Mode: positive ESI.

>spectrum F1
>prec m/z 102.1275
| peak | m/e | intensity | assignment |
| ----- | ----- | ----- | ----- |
| 1 | 58.0651 | 9 | C3H8N+ |
| 2 | 74.0965 | 14 | C4H12N+ |
| 3 | 80.5651 | 5 |  |
| 4 | 102.1276 | 100 | C6H16N+ (precursor) |
END
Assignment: Ion C6H16N+, likely [M+H]+ of C6H15N; structure open. Likely class: Organonitrogen compounds. Confidence 0.91. It comes off at 940 s. Collision energy 50.
Structure candidates for C6H15N [M+H]+, most likely first: Triethylamine, CCN(CC)CC 50% | none of these 50%

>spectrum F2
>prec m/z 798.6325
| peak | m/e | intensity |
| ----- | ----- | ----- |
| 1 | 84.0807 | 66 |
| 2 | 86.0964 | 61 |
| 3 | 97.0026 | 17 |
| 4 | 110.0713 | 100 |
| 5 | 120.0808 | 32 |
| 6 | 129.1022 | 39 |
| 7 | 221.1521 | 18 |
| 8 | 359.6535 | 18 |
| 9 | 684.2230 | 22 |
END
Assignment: No confident formula. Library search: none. The spectrum may be mixed. It comes off at 937 s. Collision energy 50.

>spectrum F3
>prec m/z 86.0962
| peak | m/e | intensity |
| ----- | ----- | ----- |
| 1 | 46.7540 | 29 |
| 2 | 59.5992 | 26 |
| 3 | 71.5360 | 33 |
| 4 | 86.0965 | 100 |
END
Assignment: Composition C5H12N+; not identified further. This scan alone may not settle the call. It comes off at 938 s. Collision energy 50.

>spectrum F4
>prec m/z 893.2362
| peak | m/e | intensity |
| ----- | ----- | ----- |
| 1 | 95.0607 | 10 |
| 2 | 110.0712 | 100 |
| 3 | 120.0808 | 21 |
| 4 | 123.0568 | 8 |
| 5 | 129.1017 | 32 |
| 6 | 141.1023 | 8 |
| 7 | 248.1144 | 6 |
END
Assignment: No confident formula. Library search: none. The spectrum may be mixed. It comes off at 938 s. Collision energy 50.

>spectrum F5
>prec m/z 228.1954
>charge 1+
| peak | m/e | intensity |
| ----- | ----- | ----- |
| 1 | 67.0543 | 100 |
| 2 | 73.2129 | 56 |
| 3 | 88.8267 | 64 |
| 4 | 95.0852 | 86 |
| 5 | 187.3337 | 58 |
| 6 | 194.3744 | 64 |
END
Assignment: Composition C13H26NO2+; not identified further. It comes off at 939 s. Collision energy 50.

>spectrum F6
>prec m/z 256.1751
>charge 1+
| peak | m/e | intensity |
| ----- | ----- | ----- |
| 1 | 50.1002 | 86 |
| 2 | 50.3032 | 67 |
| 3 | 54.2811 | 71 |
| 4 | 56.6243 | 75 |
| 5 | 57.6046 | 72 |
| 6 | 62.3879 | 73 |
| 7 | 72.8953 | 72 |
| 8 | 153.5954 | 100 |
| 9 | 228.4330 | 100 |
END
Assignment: Composition C10H26NO6+; not identified further. This ion alone may not settle the call. Some main peaks are unassigned, so the spectrum may be mixed. It comes off at 942 s. Collision energy 50.

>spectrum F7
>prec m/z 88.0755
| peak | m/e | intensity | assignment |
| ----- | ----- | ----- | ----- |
| 1 | 43.0178 | 30 | C2H3O+ |
| 2 | 54.5495 | 9 |  |
| 3 | 70.0651 | 54 | C4H8N+ |
| 4 | 88.0756 | 100 | C4H10NO+ (precursor) |
END
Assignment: Ion C4H10NO+, likely [M+H]+ of C4H9NO; structure open. Confidence 0.88. It comes off at 939 s. Collision energy 50.
Structure candidates for C4H9NO [M+H]+, most likely first: Dimethylacetamide, CC(=O)N(C)C 12% | 3-aminobutan-2-one, CC(=O)C(C)N 7% | pyrrolidin-3-ol, OC1CCNC1 4% | 2-(1-Aziridinyl)ethanol, OCCN1CC1 3% | none of these 74%

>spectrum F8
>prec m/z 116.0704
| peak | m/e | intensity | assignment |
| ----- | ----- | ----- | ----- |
| 1 | 70.0652 | 100 | C4H8N+ |
| 2 | 72.0809 | 42 | C4H10N+ |
| 3 | 81.9790 | 9 |  |
| 4 | 94.0819 | 9 |  |
| 5 | 98.0968 | 15 |  |
| 6 | 116.0708 | 31 | C5H10NO2+ (precursor) |
END
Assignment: Ion C5H10NO2+, likely [M+H]+ of C5H9NO2; structure open. Confidence 0.84. It comes off at 938 s. Collision energy 50.
Structure candidates for C5H9NO2 [M+H]+, most likely first: Proline, O=C(O)C1CCCN1 14% | none of these 86%

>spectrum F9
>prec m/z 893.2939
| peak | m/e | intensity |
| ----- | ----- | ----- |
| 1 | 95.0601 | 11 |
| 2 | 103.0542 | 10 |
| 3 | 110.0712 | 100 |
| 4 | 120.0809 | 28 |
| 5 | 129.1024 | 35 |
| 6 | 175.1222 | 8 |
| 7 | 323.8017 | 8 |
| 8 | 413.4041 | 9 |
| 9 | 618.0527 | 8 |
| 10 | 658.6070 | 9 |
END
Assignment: No confident formula. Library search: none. The spectrum may be mixed. It comes off at 936 s. Collision energy 50.

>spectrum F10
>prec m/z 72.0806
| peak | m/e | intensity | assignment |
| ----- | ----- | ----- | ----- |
| 1 | 44.0495 | 9 | C2H6N+ |
| 2 | 55.0543 | 31 | C4H7+ |
| 3 | 56.5339 | 8 |  |
| 4 | 57.0573 | 8 |  |
| 5 | 72.0807 | 100 | C4H10N+ (precursor) |
END
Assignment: Ion C4H10N+, likely [M+H]+ of C4H9N; structure open. Confidence 0.91. It comes off at 939 s. Collision energy 50.
Structure candidates, most likely first: Pyrrolidine, C1CCNC1 as [M+H]+ 21% | 1-amino-2-methylpropan-2-ol, CC(C)(O)CN as [M+H-H2O]+ 5% | none of these 74%

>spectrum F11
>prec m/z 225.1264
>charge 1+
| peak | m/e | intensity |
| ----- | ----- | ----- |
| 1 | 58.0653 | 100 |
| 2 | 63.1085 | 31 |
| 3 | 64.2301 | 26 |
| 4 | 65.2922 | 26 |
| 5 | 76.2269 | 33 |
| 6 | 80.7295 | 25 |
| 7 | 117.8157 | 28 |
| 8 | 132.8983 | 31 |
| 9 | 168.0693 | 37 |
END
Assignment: Ion C8H21N2O3S+, likely [M+H]+ of C8H20N2O3S; structure open. Some main peaks are unassigned, so the spectrum may be mixed. It comes off at 942 s. Collision energy 50.

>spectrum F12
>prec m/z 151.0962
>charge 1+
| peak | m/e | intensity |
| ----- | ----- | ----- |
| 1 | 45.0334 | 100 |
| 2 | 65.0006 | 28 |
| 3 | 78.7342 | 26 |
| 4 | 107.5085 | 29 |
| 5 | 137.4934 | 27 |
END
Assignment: Composition C6H15O4+; not identified further. This scan alone may not settle the call. Some main peaks are unassigned, so the spectrum may be mixed. It comes off at 937 s. Collision energy 50.

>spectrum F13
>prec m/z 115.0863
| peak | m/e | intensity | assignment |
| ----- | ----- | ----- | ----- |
| 1 | 44.0495 | 9 | C2H6N+ |
| 2 | 55.0541 | 26 | C4H7+ |
| 3 | 70.0651 | 24 | C4H8N+ |
| 4 | 72.0807 | 100 | C4H10N+ |
| 5 | 115.0864 | 9 | C5H11N2O+ (precursor) |
END
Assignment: Ion C5H11N2O+, likely [M+H]+ of C5H10N2O; structure open. Confidence 0.90. The spectrum may be mixed. It comes off at 935 s. Collision energy 50.

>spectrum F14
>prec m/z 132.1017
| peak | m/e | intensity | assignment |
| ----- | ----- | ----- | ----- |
| 1 | 44.0494 | 11 | C2H6N+ |
| 2 | 69.0700 | 11 | C5H9+ |
| 3 | 86.0963 | 100 | C5H12N+ |
| 4 | 132.1019 | 4 | C6H14NO2+ (precursor) |
END
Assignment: [M+H]+ of C6H13NO2; probably Leucine, CC(C)CC(N)C(=O)O or a near isomer. Likely class: Carboxylic acids and derivatives. Confidence 0.82. It comes off at 939 s. Collision energy 50.
Structure candidates for C6H13NO2 [M+H]+, most likely first: Leucine, CC(C)CC(N)C(=O)O 82% | none of these 18%

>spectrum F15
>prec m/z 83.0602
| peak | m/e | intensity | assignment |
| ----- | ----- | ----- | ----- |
| 1 | 42.0338 | 100 | C2H4N+ |
| 2 | 43.1695 | 4 |  |
| 3 | 50.8454 | 4 |  |
| 4 | 65.3840 | 4 |  |
| 5 | 68.3329 | 4 |  |
| 6 | 69.7526 | 3 |  |
| 7 | 83.0603 | 29 | C4H7N2+ (precursor) |
END
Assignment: Composition C4H7N2+; not identified further. This scan alone may not settle the call. Confidence 0.98. It comes off at 940 s. Collision energy 50.

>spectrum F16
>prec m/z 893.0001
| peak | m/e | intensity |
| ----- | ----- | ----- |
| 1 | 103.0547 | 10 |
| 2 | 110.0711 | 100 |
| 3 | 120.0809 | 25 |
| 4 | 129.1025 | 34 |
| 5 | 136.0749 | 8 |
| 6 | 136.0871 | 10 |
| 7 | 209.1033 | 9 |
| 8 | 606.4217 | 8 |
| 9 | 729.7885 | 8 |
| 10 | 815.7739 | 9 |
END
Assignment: No confident formula. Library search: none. The spectrum may be mixed. It comes off at 937 s. Collision energy 50.

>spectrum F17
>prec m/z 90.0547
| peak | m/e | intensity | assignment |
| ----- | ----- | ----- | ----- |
| 1 | 44.0494 | 100 | C2H6N+ |
| 2 | 44.1534 | 7 |  |
| 3 | 44.4186 | 7 |  |
| 4 | 46.1695 | 8 |  |
| 5 | 46.5250 | 7 |  |
| 6 | 49.4111 | 8 |  |
| 7 | 52.8834 | 7 |  |
| 8 | 72.0807 | 34 |  |
END
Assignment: [M+H]+ of C3H7NO2; best candidate, uncertain: Alanine, CC(N)C(=O)O. Likely class: Carboxylic acids and derivatives. Confidence 0.51. It comes off at 938 s. Collision energy 50.
Structure candidates for C3H7NO2 [M+H]+, most likely first: Alanine, CC(N)C(=O)O 51% | Sarcosine, CNCC(=O)O 13% | none of these 36%

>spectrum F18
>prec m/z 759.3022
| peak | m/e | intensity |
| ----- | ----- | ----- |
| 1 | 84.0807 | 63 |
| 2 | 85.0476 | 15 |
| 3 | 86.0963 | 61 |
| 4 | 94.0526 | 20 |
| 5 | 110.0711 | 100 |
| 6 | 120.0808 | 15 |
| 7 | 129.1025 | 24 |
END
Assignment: No confident formula. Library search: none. The spectrum may be mixed. It comes off at 941 s. Collision energy 50.

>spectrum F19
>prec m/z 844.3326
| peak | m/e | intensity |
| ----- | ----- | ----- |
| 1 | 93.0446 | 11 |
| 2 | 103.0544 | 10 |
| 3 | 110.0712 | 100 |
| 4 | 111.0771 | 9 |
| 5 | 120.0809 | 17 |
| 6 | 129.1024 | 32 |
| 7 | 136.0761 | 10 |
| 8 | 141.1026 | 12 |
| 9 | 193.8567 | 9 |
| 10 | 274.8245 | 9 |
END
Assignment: No confident formula. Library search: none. The spectrum may be mixed. It comes off at 935 s. Collision energy 50.

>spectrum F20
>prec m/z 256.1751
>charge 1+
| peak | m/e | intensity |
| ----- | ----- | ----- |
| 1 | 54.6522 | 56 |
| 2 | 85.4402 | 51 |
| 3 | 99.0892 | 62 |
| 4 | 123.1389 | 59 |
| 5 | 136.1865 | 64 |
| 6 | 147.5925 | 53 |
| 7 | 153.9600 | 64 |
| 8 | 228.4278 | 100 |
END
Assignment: Tentative composition C10H26NO6+. This ion alone may not settle the call. Some main peaks are unassigned, so the spectrum may be mixed. It comes off at 937 s. Collision energy 50.

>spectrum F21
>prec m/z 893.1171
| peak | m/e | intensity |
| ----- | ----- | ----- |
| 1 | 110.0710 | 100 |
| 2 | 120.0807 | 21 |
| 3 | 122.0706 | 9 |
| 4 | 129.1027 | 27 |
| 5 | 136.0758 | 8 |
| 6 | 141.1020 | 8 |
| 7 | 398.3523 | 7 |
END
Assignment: No confident formula. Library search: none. The spectrum may be mixed. It comes off at 935 s. Collision energy 50.

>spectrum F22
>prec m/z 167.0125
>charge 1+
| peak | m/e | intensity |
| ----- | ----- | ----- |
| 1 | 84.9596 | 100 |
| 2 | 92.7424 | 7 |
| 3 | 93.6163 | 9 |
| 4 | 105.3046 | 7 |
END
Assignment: Likely inorganic or metal-containing ion. This scan alone may not settle the call. Confidence 0.78. It comes off at 938 s. Collision energy 50.

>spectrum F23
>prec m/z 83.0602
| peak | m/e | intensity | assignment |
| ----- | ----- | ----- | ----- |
| 1 | 41.1768 | 4 |  |
| 2 | 42.0338 | 100 | C2H4N+ |
| 3 | 48.5505 | 3 |  |
| 4 | 75.8680 | 4 |  |
| 5 | 76.9553 | 4 |  |
| 6 | 83.0603 | 34 | C4H7N2+ (precursor) |
END
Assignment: Composition C4H7N2+; not identified further. This scan alone may not settle the call. Confidence 0.98. It comes off at 936 s. Collision energy 50.

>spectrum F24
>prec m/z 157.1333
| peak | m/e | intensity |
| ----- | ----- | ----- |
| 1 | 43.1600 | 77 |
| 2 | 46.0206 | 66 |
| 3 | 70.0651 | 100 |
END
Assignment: Composition C8H17N2O+; not identified further. This scan alone may not settle the call. Some main peaks are unassigned, so the spectrum may be mixed. It comes off at 941 s. Collision energy 50.

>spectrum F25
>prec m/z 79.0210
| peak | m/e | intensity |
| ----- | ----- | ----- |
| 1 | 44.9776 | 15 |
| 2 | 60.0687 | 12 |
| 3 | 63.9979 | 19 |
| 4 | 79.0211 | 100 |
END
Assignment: Tentative composition C2H7OS+. It comes off at 939 s. Collision energy 50.

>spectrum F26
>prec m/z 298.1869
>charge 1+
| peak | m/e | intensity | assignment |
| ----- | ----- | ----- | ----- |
| 1 | 65.9319 | 26 |  |
| 2 | 66.2908 | 24 |  |
| 3 | 85.2188 | 23 |  |
| 4 | 193.1089 | 46 | C9H13N4O+ |
| 5 | 239.1143 | 100 | C10H15N4O3+ |
END
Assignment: Tentative composition C13H24N5O3+. Confidence 0.51. It comes off at 938 s. Collision energy 50.

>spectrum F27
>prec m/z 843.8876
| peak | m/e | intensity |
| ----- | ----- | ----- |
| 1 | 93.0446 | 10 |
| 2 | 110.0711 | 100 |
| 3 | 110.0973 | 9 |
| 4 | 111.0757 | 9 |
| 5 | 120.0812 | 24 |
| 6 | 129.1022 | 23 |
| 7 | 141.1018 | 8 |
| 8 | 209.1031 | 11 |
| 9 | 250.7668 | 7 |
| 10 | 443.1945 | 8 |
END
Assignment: No confident formula. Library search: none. The spectrum may be mixed. It comes off at 936 s. Collision energy 50.

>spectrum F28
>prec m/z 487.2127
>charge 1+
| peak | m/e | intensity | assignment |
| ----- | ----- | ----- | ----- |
| 1 | 85.0282 | 100 | C4H5O2+ |
| 2 | 94.9724 | 73 |  |
| 3 | 128.0705 | 62 | C6H10NO2+ |
| 4 | 163.1084 | 87 | C6H15N2O3+ |
| 5 | 194.0649 | 53 | C6H12NO6+ |
| 6 | 228.9833 | 53 | C4H5O11+ |
END
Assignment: Tentative composition C18H35N2O13+. Confidence 0.80. It comes off at 942 s. Collision energy 50.
Structure candidates for C18H34N2O13 [M+H]+, most likely first: 3''-deamino-3''-hydroxykanamycin X, NC1CC(N)C(OC2OC(CO)C(O)C(O)C2O)C(O)C1OC1OC(CO)C(O)C(O)C1O 20% | NCC(O)CCC(N)C(=O)OC1OC(CO)C(O)C(O)C1OC1OC(CO)C(O)C(O)C1O 3% | none of these 77%

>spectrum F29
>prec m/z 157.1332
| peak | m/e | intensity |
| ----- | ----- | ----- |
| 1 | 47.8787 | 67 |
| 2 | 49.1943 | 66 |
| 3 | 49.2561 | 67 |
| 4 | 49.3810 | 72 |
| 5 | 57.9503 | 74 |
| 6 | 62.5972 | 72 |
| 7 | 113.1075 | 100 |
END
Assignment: Composition C8H17N2O+; not identified further. This scan alone may not settle the call. Some main peaks are unassigned, so the spectrum may be mixed. It comes off at 935 s. Collision energy 50.

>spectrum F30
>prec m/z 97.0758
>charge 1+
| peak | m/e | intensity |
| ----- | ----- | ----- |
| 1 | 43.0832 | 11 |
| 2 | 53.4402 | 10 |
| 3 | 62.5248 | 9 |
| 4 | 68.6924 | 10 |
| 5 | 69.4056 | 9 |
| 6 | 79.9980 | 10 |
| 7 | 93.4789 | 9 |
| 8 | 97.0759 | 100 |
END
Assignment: Composition C5H9N2+; not identified further. This scan alone may not settle the call. It comes off at 938 s. Collision energy 50.

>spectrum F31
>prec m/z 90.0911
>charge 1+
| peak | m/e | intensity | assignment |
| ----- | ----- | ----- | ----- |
| 1 | 42.9718 | 6 |  |
| 2 | 44.0494 | 100 | C2H6N+ |
| 3 | 72.0808 | 53 | C4H10N+ |
| 4 | 76.9903 | 7 |  |
| 5 | 90.0911 | 44 | C4H12NO+ (precursor) |
END
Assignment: [M+H]+ of C4H11NO, probably Dimethylethanolamine, CN(C)CCO. Likely class: Organonitrogen compounds. Confidence 0.76. The spectrum may be mixed. It comes off at 940 s. Collision energy 50.
Structure candidates for C4H11NO [M+H]+, most likely first: Dimethylethanolamine, CN(C)CCO 76% | 2-(ethylamino)ethanol, CCNCCO 3% | none of these 21%

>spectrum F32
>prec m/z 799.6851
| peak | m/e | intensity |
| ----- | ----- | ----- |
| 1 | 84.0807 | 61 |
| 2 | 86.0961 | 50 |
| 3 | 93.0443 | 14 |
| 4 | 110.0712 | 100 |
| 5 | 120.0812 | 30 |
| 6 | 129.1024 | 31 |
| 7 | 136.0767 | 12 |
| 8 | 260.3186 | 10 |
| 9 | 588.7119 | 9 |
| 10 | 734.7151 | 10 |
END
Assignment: No confident formula. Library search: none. The spectrum may be mixed. It comes off at 935 s. Collision energy 50.

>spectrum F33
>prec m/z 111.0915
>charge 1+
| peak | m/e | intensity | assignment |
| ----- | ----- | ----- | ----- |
| 1 | 45.4108 | 1 |  |
| 2 | 48.7203 | 1 |  |
| 3 | 70.0651 | 22 | C4H8N+ |
| 4 | 82.5721 | 1 |  |
| 5 | 111.0916 | 100 | C6H11N2+ (precursor) |
END
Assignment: Composition C6H11N2+; not identified further. This scan alone may not settle the call. Confidence 0.97. It comes off at 939 s. Collision energy 50.

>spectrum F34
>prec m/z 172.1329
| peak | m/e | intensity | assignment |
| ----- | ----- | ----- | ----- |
| 1 | 52.9371 | 53 |  |
| 2 | 67.0543 | 98 | C5H7+ |
| 3 | 75.3585 | 62 |  |
| 4 | 109.1016 | 100 | C8H13+ |
END
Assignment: Composition C9H18NO2+; not identified further. Confidence 0.99. It comes off at 936 s. Collision energy 50.

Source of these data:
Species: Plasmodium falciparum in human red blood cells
Instrument: Thermo Orbitrap Exploris 240
Time: 8 h
Strain: PfD7-GFP
Dose: 41 µM
Material: red blood cells
Health: infected
Run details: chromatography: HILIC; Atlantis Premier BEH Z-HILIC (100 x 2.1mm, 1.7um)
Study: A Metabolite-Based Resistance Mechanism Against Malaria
